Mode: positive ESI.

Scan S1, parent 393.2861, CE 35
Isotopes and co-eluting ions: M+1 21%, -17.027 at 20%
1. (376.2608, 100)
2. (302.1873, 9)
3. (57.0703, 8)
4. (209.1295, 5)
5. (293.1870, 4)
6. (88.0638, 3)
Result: [M+NH4]+ of C21H33N3O3; best candidate, uncertain: CC(C)(C)C(=O)Nc1cc(NC(=O)C(C)(C)C)cc(NC(=O)C(C)(C)C)c1. Likely class: Benzene and substituted derivatives. Estimated probability 0.65. tR 2.3 min.
Structure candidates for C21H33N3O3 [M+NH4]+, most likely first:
CC(C)(C)C(=O)Nc1cc(NC(=O)C(C)(C)C)cc(NC(=O)C(C)(C)C)c1 0.65
N-[3,5-bis(2-methylbutanoylamino)phenyl]-2-methylbutanamide, CCC(C)C(=O)Nc1cc(NC(=O)C(C)CC)cc(NC(=O)C(C)CC)c1 0.05
not listed 0.30
Assigned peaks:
376.2608 C21H34N3O3+ (loss of NH3)
209.1295 C11H17N2O2+
57.0703 C4H9+

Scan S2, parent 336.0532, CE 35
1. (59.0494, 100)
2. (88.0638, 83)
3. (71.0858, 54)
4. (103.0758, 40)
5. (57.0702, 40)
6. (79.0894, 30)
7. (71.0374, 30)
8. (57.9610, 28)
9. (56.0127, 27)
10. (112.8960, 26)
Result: Not annotated. tR 2.4 min.

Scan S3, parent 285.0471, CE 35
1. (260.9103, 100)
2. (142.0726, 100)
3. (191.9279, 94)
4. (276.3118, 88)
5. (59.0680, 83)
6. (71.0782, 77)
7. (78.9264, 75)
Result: Ion formula probably C10H13N4O2S2+. A better scan would help confirm this. Some main peaks are unassigned, so the spectrum may be mixed. tR 2.4 min.

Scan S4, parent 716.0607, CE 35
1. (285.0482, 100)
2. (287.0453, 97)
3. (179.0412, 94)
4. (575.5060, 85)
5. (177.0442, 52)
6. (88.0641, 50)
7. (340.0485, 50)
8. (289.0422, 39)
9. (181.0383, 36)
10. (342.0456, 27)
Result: Not annotated. tR 2.4 min.

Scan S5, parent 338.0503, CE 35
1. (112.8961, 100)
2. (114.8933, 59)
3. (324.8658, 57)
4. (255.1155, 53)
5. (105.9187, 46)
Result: Reads as inorganic or metal-containing ion. Estimated probability 0.65. tR 2.4 min.

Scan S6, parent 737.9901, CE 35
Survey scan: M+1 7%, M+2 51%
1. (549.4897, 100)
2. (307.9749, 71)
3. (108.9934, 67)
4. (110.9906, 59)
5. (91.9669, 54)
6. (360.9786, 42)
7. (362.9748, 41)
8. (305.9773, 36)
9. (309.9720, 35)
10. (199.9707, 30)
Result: Not annotated. tR 2.4 min.

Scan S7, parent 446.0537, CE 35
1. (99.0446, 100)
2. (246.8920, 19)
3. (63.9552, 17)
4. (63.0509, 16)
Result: [M+H]+ of C20H20BrN3O2S; best candidate, uncertain: O=S(=O)(NCCNCC=Cc1ccc(Br)cc1)c1cccc2cnccc12. Estimated probability 0.60. tR 2.4 min.
Structure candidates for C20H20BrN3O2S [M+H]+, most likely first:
O=S(=O)(NCCNCC=Cc1ccc(Br)cc1)c1cccc2cnccc12 0.60
not listed 0.40
Assigned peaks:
99.0446 C5H7O2+

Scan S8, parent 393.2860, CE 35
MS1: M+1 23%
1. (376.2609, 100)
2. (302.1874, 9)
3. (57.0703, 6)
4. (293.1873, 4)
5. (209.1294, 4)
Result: [M+NH4]+ of C21H33N3O3; best candidate, uncertain: CC(C)(C)C(=O)Nc1cc(NC(=O)C(C)(C)C)cc(NC(=O)C(C)(C)C)c1. Likely class: Benzene and substituted derivatives. Estimated probability 0.66. tR 2.4 min.
Structure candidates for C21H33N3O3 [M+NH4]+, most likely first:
CC(C)(C)C(=O)Nc1cc(NC(=O)C(C)(C)C)cc(NC(=O)C(C)(C)C)c1 0.66
N-[3,5-bis(2-methylbutanoylamino)phenyl]-2-methylbutanamide, CCC(C)C(=O)Nc1cc(NC(=O)C(C)CC)cc(NC(=O)C(C)CC)c1 0.05
not listed 0.29
Assigned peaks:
376.2609 C21H34N3O3+ (loss of NH3)
293.1873 C16H25N2O3+
57.0703 C4H9+

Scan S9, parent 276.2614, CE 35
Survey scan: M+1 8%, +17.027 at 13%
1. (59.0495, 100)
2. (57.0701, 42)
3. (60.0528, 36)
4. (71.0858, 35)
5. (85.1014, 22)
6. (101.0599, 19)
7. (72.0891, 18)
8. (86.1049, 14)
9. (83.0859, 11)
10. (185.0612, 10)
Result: Ion C16H35O3+, likely [M+H]+ of C16H34O3; structure open. The selected precursor is its M+1 isotope peak. Estimated probability 0.90. tR 2.4 min.

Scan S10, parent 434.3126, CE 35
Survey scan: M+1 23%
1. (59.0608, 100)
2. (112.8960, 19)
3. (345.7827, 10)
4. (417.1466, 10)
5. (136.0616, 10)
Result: Ion formula probably C23H40N5O3+. This ion alone may not settle the call. Estimated probability 0.79. tR 2.5 min.
Assigned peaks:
136.0616 C5H6N5+
59.0608 C2H7N2+

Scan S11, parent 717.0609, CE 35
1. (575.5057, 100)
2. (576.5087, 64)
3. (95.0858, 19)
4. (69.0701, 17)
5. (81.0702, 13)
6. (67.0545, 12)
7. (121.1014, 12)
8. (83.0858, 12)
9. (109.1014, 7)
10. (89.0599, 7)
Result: Not annotated. The spectrum may be mixed. tR 2.5 min.

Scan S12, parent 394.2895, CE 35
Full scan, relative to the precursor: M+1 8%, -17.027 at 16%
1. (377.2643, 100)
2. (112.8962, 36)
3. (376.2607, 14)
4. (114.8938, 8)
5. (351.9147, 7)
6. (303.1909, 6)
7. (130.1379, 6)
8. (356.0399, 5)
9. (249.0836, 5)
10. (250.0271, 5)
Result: Ion formula probably C21H37N4O3+. The selected precursor is its M+1 isotope peak. tR 2.5 min.

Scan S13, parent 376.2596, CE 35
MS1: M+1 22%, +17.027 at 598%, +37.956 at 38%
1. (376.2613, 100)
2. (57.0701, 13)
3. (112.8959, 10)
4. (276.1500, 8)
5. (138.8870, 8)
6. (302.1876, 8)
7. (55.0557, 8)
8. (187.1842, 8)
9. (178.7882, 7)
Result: The ion is C21H34N3O3+. A better scan would help confirm this. tR 2.5 min.

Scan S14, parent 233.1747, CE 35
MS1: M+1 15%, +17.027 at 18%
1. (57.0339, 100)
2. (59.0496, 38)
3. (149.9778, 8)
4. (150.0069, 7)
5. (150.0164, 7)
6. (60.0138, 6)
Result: Ion formula probably C12H25O4+. Estimated probability 0.86. tR 2.5 min.
Assigned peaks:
59.0496 C3H7O+
57.0339 C3H5O+

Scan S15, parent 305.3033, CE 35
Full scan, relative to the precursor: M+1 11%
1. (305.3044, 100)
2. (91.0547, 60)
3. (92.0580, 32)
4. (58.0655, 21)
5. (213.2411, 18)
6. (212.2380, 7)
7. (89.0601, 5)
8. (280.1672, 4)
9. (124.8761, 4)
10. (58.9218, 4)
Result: Benzododecinium, CCCCCCCCCCCC[N+](C)(C)Cc1ccccc1 or a close isomer (C21H38N, [M]+). Likely class: Benzene and substituted derivatives. The selected precursor is its M+1 isotope peak. Estimated probability 0.90. tR 2.5 min.

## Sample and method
Species: Vibrio cholerae
MS platform: Thermo Fusion Orbitrap
This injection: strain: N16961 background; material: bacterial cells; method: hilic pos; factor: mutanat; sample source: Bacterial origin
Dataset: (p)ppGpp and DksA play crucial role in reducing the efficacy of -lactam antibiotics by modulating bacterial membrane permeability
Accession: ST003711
